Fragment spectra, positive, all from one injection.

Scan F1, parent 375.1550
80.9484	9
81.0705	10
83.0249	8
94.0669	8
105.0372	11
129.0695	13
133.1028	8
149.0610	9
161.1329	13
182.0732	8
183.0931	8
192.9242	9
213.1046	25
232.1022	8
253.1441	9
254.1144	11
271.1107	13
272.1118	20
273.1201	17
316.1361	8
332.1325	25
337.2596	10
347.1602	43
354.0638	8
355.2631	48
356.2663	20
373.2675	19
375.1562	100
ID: Precursor loses C6H10O5 to 213.1046. Small ions: 161.1329 C12H17+, 133.1028 C10H13+, 83.0249 C3H3N2O+, 81.0705 C6H9+. Retention 6.2 min.

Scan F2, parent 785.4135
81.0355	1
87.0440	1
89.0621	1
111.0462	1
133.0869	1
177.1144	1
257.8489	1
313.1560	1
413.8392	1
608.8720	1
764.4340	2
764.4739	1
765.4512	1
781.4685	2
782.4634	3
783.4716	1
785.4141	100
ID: Small ions: 133.0869 C6H13O3+, 87.0440 C4H7O2+. Possible markers: 133.0869 (polyethylene glycol unit). Retention 4.6 min.

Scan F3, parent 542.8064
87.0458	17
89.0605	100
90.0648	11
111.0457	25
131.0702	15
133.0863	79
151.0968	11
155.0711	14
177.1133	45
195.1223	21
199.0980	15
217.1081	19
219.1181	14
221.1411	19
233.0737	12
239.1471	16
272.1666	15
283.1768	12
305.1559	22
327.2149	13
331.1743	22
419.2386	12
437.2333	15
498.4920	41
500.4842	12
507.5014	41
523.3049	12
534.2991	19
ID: Small ions: 111.0457 C6H7O2+, 89.0605 C4H9O2+. Possible markers: 89.0605 (polyethylene glycol unit). Retention 4.8 min.

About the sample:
Source: Mus musculus
Acquired on: maXis 4G
Preparation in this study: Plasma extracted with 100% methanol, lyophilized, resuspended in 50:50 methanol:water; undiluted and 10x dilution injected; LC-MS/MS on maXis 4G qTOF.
Material: portal vein blood plasma
Dose: undiluted
Setting: specific-pathogen-free
Extract: methanol
Data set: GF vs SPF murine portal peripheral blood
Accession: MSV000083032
